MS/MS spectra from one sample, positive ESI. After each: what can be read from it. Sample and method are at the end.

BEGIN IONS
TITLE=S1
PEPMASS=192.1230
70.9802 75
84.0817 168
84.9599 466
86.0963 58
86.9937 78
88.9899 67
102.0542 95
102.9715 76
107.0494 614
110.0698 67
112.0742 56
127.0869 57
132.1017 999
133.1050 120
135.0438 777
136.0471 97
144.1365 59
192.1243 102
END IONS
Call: C8H18NO4+; most likely C8H17NO4 as [M+H]+. No structure assigned. Estimated probability 0.77. RT 14 s.
Peak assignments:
  m/z 192.1243 precursor
  m/z 132.1017 C6H14NO2+
  m/z 107.0494 C7H7O+
  m/z 102.0542 C4H8NO2+
  m/z 86.0963 C5H12N+
  m/z 84.0817 C5H10N+

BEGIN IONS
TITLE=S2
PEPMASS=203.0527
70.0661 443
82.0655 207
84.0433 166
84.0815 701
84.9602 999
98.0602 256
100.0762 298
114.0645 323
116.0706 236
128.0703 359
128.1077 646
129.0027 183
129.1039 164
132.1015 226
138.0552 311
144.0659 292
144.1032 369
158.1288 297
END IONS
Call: Low-mass fragments fit 138.0552 C7H8NO2+, 98.0602 C5H8NO+, 82.0655 C5H8N+. RT 15 s.

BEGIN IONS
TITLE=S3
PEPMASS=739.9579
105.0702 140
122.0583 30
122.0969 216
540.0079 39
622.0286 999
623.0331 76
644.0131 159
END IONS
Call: Low-mass fragments fit 122.0969 C8H12N+, 105.0702 C8H9+. RT 98 s.

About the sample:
Organism or sample type: Acinonyx jubatus
Acquired on: maXis
Study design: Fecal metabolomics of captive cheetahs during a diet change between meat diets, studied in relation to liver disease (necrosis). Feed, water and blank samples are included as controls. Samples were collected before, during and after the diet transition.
Time: DAY 3
Method: C18 positive ESI maXis
Treatment: diet change to new meat diet
Health: healthy
Material: feces
Data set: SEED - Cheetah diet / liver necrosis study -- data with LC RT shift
